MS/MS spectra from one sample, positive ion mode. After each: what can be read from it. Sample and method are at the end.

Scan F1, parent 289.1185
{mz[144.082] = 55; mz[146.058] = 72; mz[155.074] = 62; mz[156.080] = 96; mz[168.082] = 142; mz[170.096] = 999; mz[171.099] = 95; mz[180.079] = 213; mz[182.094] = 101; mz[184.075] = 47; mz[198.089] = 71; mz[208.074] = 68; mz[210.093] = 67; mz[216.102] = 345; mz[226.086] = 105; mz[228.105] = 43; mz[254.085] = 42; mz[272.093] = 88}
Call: Best ion formula, uncertain: C15H17N2O4+. The call may need more than this one scan. RT 170 s.
Ranked candidates for C15H16N2O4 [M+H]+: 0.35 O=C(O)CCC1NC(C(=O)O)Cc2c1[nH]c1ccccc21 | 0.06 O=C(O)CCC1(C(=O)O)NCCc2c1[nH]c1ccccc21 | 0.59 none of these
Peak assignments: 156.080 C11H10N+ | 170.096 C12H12N+ | 182.094 C10H14O3+• | 184.075 C12H10NO+ | 216.102 C13H14NO2+ (loss of C2H3NO2) | 226.086 C14H12NO2+ (loss of CH5NO2)

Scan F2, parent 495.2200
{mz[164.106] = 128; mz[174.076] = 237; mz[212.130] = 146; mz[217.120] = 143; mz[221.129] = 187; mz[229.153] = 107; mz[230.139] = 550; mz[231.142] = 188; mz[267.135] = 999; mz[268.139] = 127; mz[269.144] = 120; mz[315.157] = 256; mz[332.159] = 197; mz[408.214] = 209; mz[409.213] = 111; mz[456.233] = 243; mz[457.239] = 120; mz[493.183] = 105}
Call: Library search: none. Formula: undetermined. Mass differences fit C6H12O6 to 315.157. Low-mass fragments fit 174.076 C7H12NO4+. RT 94 s.

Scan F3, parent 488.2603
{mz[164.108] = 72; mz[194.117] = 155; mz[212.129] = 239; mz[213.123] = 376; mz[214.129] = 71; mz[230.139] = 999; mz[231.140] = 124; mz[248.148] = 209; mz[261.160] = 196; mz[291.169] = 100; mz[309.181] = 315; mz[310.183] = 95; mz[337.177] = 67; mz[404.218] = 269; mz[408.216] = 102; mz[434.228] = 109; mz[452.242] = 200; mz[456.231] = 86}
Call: Likely formula C22H37N3O9 ([M+H]+, ion C22H38N3O9+). RT 92 s.
Ranked candidates for C22H37N3O9 [M+H]+: 0.09 CC(C)CC(NCC(=O)C(O)C(O)C(O)CO)C(=O)N1CCCC1C(=O)N1CCCC1C(=O)O (in silico) | 0.05 CCC(C)C(NCC(=O)C(O)C(O)C(O)CO)C(=O)N1CCCC1C(=O)N1CCCC1C(=O)O (in silico) | 0.86 none of these
Peak assignments: 164.108 C10H14NO+ | 194.117 C11H16NO2+ | 212.129 C11H18NO3+ | 213.123 C10H17N2O3+ | 230.139 C11H20NO4+ | 248.148 C11H22NO5+ | 261.160 C15H21N2O2+ | 309.181 C16H25N2O4+ | 404.218 C21H30N3O5+ (loss of CH8O4) | 434.228 C22H32N3O6+ (loss of 3 H2O)

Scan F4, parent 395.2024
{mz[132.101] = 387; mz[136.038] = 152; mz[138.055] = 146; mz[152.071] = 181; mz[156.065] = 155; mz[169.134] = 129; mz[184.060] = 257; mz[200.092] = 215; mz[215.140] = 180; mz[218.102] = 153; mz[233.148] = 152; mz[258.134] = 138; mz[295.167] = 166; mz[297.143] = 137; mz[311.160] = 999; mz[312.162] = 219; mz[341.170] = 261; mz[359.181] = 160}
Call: Likely formula C16H30N2O9 ([M+H]+, ion C16H31N2O9+). Class: Carboxylic acids and derivatives. RT 43 s.
Peak assignments: 132.101 C6H14NO2+ | 138.055 C7H8NO2+ | 152.071 C8H10NO2+ | 156.065 C7H10NO3+ | 169.134 C9H17N2O+ | 184.060 C8H10NO4+ | 200.092 C9H14NO4+ | 218.102 C9H16NO5+ | 258.134 C12H20NO5+ | 311.160 C15H23N2O5+ (loss of CH8O4) | 341.170 C16H25N2O6+ (loss of 3 H2O) | 359.181 C16H27N2O7+ (loss of 2 H2O)

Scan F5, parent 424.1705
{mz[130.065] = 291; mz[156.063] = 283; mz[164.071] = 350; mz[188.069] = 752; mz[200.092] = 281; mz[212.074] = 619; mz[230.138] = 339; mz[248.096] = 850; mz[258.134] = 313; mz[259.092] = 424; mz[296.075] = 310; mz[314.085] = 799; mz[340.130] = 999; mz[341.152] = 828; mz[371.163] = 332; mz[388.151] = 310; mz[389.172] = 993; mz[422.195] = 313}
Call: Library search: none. Formula: undetermined. Low-mass fragments fit 130.065 C9H8N+. Possible markers: 130.065 (indole methylene). RT 95 s.

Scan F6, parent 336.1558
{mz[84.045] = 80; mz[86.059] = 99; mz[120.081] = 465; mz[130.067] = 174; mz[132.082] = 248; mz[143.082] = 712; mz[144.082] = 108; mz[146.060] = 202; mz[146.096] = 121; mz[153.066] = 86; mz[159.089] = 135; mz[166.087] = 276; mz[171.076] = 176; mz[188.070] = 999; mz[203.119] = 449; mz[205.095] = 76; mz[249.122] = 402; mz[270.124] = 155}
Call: Likely formula C16H21N3O5 ([M+H]+, ion C16H22N3O5+). RT 117 s.
Ranked candidates for C16H21N3O5 [M+H]+: 0.10 CC=C(NC(=O)C(N)CO)C(=O)NC(Cc1ccccc1)C(=O)O (in silico) | 0.90 none of these
Peak assignments: 84.045 C4H6NO+ | 120.081 C8H10N+ | 143.082 C6H11N2O2+ | 146.060 C9H8NO+ | 146.096 C10H12N+ | 153.066 C7H9N2O2+ | 166.087 C9H12NO2+ | 171.076 C7H11N2O3+ | 188.070 C11H10NO2+ | 270.124 C15H16N3O2+ (loss of CH6O3)

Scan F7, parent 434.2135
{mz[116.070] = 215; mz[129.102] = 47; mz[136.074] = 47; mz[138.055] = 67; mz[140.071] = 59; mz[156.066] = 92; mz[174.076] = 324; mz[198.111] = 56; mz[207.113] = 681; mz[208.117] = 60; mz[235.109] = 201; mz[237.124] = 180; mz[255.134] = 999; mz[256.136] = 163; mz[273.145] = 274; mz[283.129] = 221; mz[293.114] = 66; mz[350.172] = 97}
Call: Likely formula C18H31N3O9 ([M+H]+, ion C18H32N3O9+). RT 47 s.
Peak assignments: 116.070 C5H10NO2+ | 129.102 C6H13N2O+ | 138.055 C7H8NO2+ | 140.071 C7H10NO2+ | 156.066 C7H10NO3+ | 174.076 C7H12NO4+ | 207.113 C11H15N2O2+ | 237.124 C12H17N2O3+ | 255.134 C12H19N2O4+ | 273.145 C12H21N2O5+ | 283.129 C13H19N2O5+

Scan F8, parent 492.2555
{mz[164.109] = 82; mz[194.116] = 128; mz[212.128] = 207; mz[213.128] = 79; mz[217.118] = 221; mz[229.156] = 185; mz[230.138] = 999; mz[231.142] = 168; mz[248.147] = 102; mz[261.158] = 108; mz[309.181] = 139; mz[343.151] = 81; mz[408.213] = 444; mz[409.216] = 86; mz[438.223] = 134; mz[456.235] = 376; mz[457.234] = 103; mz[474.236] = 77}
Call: Best ion formula, uncertain: C21H38N3O10+. RT 82 s.
Peak assignments: 212.128 C11H18NO3+ | 213.128 C15H17O+ | 217.118 C9H17N2O4+ | 230.138 C11H20NO4+ | 309.181 C16H25N2O4+ | 408.213 C20H30N3O6+ (loss of CH8O4) | 438.223 C21H32N3O7+ (loss of 3 H2O) | 456.235 C21H34N3O8+ (loss of 2 H2O)

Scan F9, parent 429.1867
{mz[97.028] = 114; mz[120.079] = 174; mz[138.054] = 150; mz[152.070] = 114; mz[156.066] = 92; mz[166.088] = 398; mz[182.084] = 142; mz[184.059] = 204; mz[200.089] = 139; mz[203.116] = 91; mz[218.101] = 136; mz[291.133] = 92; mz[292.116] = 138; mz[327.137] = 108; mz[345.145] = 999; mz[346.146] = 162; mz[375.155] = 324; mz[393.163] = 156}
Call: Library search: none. Formula: undetermined. Mass differences fit 3 H2O to 375.155. Low-mass fragments fit 156.066 C7H10NO3+, 97.028 C5H5O2+. RT 64 s.

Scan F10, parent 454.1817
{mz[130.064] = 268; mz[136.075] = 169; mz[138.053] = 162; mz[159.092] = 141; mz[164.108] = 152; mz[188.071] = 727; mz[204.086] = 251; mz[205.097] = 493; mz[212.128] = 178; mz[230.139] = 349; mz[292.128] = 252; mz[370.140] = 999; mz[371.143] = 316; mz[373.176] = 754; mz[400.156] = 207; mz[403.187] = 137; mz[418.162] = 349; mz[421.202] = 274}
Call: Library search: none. Formula: undetermined. Mass differences fit C6H10O5 to 292.128. Low-mass fragments fit 159.092 C10H11N2+. RT 87 s.

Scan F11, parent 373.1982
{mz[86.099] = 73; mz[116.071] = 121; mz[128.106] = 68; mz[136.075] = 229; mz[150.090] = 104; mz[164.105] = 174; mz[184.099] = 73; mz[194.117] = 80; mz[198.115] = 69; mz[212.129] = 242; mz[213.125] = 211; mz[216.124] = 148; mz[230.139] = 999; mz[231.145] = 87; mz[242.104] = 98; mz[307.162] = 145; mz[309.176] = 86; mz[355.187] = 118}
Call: Likely formula C17H28N2O7 ([M+H]+, ion C17H29N2O7+). Class: Carboxylic acids and derivatives. RT 65 s.
Peak assignments: 116.071 C5H10NO2+ | 128.106 C7H14NO+ | 136.075 C8H10NO+ | 150.090 C9H12NO+ | 194.117 C11H16NO2+ | 230.139 C11H20NO4+ | 355.187 C17H27N2O6+ (loss of H2O)

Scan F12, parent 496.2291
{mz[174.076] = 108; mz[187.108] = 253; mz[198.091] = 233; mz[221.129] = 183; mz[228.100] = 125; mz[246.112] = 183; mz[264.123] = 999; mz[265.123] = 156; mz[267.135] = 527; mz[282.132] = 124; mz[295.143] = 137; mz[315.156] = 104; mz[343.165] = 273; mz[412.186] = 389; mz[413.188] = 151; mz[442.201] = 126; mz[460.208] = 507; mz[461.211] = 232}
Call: Best ion formula, uncertain: C23H34N3O9+. RT 167 s.
Peak assignments: 174.076 C7H12NO4+ | 187.108 C8H15N2O3+ | 198.091 C13H12NO+ | 228.100 C11H16O5+• | 246.112 C14H16NO3+ | 264.123 C14H18NO4+ | 267.135 C13H19N2O4+ | 315.156 C17H21N3O3+• | 343.165 C19H23N2O4+ | 412.186 C22H26N3O5+ (loss of CH8O4) | 460.208 C23H30N3O7+ (loss of 2 H2O)

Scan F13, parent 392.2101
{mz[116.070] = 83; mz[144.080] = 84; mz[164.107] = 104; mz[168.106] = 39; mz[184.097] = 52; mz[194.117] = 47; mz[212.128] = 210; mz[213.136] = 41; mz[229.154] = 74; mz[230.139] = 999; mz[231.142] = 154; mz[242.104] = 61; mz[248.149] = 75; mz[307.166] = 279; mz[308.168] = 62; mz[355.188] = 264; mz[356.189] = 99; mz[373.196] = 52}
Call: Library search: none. Candidate ion formulas, none certain: C18H34NO6S+ (score 0.45, explains 45%). Low-mass fragments fit 144.080 C10H10N+. RT 112 s.

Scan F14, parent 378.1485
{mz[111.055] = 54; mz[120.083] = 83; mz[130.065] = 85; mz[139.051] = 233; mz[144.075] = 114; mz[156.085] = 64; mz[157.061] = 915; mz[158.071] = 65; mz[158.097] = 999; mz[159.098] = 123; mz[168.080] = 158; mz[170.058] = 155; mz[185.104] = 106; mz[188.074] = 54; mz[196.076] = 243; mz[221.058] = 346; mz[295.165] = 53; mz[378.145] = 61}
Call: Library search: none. Formula: undetermined. Low-mass fragments fit 158.071 C9H8N3+, 157.061 C6H9N2O3+, 130.065 C9H8N+, 111.055 C5H7N2O+. RT 97 s.

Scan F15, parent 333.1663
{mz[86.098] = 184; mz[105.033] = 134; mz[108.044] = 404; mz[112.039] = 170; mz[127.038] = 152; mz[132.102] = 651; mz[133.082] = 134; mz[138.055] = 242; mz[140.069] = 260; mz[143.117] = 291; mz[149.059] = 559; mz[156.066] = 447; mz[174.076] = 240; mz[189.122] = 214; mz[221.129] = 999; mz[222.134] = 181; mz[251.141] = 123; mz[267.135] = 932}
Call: Best ion formula, uncertain: C14H25N2O7+. RT 39 s.
Ranked candidates for C14H26N2O8 [M+H-H2O]+: 0.09 CC(C)CC(NC(=O)CNCC(=O)C(O)C(O)C(O)CO)C(=O)O (in silico) | 0.03 CCC(C)C(NC(=O)CNCC(=O)C(O)C(O)C(O)CO)C(=O)O (in silico) | 0.88 none of these
Peak assignments: 105.033 C7H5O+ | 108.044 C6H6NO+ | 112.039 C5H6NO2+ | 132.102 C6H14NO2+ | 138.055 C7H8NO2+ | 143.117 C7H15N2O+ | 149.059 C9H9O2+ | 174.076 C7H12NO4+ | 221.129 C12H17N2O2+ | 267.135 C13H19N2O4+ (loss of CH6O3)

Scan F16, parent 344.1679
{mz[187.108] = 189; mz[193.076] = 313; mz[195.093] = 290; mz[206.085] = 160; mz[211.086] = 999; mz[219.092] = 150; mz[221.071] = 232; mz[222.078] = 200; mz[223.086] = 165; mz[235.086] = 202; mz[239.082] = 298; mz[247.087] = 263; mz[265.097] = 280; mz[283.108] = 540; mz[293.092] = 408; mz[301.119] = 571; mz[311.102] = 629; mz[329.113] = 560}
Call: The ion is C14H27NNaO7+. Another ion of the same compound would help confirm this. Much of the strong signal is not assigned to this ion. RT 167 s.

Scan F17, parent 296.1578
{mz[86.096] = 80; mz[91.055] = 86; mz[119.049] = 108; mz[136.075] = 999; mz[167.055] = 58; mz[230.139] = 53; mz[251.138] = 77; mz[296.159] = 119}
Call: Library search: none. Formula: undetermined. Low-mass fragments fit 86.096 C5H12N+. RT 128 s.

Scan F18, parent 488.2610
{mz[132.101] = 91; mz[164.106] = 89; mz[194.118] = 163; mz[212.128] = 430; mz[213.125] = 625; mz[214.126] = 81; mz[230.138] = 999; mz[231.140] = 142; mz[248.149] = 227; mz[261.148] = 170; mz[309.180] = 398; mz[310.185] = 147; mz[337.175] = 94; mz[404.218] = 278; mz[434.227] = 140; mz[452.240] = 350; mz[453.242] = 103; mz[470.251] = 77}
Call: Likely formula C22H37N3O9 ([M+H]+, ion C22H38N3O9+). RT 60 s.
Ranked candidates for C22H37N3O9 [M+H]+: 0.09 CC(C)CC(NCC(=O)C(O)C(O)C(O)CO)C(=O)N1CCCC1C(=O)N1CCCC1C(=O)O (in silico) | 0.05 CCC(C)C(NCC(=O)C(O)C(O)C(O)CO)C(=O)N1CCCC1C(=O)N1CCCC1C(=O)O (in silico) | 0.86 none of these
Peak assignments: 132.101 C6H14NO2+ | 164.106 C10H14NO+ | 194.118 C11H16NO2+ | 212.128 C11H18NO3+ | 213.125 C13H15N3+• | 230.138 C11H20NO4+ | 248.149 C11H22NO5+ | 261.148 C16H21O3+ | 309.180 C16H25N2O4+ | 337.175 C17H25N2O5+ | 404.218 C21H30N3O5+ (loss of CH8O4) | 434.227 C22H32N3O6+ (loss of 3 H2O) | 452.240 C22H34N3O7+ (loss of 2 H2O)

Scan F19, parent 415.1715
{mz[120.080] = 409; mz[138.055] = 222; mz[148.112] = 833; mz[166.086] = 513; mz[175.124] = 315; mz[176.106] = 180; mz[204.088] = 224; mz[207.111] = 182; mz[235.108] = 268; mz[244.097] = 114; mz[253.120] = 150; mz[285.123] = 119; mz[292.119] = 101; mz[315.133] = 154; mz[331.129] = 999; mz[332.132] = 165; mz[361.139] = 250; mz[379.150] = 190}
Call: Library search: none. Formula: undetermined. Mass differences fit 2 H2O to 379.150, 3 H2O to 361.139, C6H12O6 to 235.108. Low-mass fragments fit 138.055 C7H8NO2+, 120.080 C8H10N+. Possible markers: 120.080 (phenylalanine immonium). RT 48 s.

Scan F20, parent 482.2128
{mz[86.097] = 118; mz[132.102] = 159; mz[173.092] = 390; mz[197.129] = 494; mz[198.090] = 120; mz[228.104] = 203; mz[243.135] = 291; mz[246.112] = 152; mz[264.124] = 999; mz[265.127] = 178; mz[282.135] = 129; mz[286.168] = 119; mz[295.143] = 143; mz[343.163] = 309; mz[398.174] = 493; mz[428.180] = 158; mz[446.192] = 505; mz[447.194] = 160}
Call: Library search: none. Formula: undetermined. Mass differences fit 2 H2O to 446.192, 3 H2O to 428.180. Low-mass fragments fit 86.097 C5H12N+. RT 158 s.

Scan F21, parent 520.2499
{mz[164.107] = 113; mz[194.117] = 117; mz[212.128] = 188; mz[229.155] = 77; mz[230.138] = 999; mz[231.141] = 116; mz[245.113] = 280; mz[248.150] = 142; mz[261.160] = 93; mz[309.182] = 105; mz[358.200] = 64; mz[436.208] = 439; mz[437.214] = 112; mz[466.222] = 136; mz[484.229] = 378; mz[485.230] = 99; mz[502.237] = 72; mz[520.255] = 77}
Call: Likely formula C22H37N3O11 ([M+H]+, ion C22H38N3O11+). Class: Carboxylic acids and derivatives. RT 70 s.
Peak assignments: 164.107 C10H14NO+ | 194.117 C11H16NO2+ | 212.128 C11H18NO3+ | 229.155 C11H21N2O3+ | 230.138 C11H20NO4+ | 245.113 C10H17N2O5+ | 261.160 C15H21N2O2+ | 436.208 C21H30N3O7+ (loss of CH8O4) | 437.214 C21H31N3O7+• | 484.229 C22H34N3O9+ (loss of 2 H2O) | 520.255 C22H38N3O11+ precursor

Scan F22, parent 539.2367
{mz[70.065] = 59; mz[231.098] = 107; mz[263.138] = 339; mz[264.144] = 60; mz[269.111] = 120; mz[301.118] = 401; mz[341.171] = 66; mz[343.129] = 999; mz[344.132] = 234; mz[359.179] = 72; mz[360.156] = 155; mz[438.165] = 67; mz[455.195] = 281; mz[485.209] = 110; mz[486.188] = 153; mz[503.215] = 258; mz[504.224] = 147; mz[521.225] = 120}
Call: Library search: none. Formula: undetermined. Mass differences fit H2O to 521.225, 2 H2O to 503.215. Low-mass fragments fit 70.065 C4H8N+. RT 169 s.

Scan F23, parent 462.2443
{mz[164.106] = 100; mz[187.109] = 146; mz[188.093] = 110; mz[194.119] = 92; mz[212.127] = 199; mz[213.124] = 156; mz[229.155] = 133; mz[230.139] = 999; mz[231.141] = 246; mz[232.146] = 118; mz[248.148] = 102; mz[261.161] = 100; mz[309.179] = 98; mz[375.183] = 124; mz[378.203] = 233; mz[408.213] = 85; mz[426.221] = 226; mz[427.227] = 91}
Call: Likely formula C20H35N3O9 ([M+H]+, ion C20H36N3O9+). RT 68 s.

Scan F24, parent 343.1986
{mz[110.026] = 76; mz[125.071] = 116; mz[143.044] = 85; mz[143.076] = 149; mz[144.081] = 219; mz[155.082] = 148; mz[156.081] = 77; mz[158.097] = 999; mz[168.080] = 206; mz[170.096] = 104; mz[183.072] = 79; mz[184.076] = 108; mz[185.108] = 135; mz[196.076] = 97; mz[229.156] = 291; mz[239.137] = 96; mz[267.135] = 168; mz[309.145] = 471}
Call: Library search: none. Formula: undetermined. Low-mass fragments fit 158.097 C11H12N+. RT 88 s.

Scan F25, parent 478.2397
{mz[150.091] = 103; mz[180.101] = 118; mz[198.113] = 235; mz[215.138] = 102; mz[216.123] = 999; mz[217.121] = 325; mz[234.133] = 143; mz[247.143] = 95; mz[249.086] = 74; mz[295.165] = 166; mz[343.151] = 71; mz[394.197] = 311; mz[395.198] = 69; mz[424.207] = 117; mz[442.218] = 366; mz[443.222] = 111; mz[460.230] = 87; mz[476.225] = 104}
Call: Likely formula C20H35N3O10 ([M+H]+, ion C20H36N3O10+). RT 36 s.
Peak assignments: 150.091 C9H12NO+ | 180.101 C10H14NO2+ | 198.113 C10H16NO3+ | 215.138 C10H19N2O3+ | 216.123 C10H18NO4+ | 217.121 C14H17O2+ | 234.133 C10H20NO5+ | 247.143 C14H19N2O2+ | 249.086 C12H13N2O4+ | 295.165 C15H23N2O4+ | 394.197 C19H28N3O6+ (loss of CH8O4) | 424.207 C20H30N3O7+ (loss of 3 H2O) | 442.218 C20H32N3O8+ (loss of 2 H2O) | 460.230 C20H34N3O9+ (loss of H2O)

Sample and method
Source given for the study: food metagenome
MS platform: maXis
Method: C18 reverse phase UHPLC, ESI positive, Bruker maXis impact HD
Material: Miso_fermented_soybean_paste
Food category: food_source_plant
Setting: solid material, frozen
Extract: ethanol-water (19:1)
Data set: GFOP - Food - Beverage - Data set 1
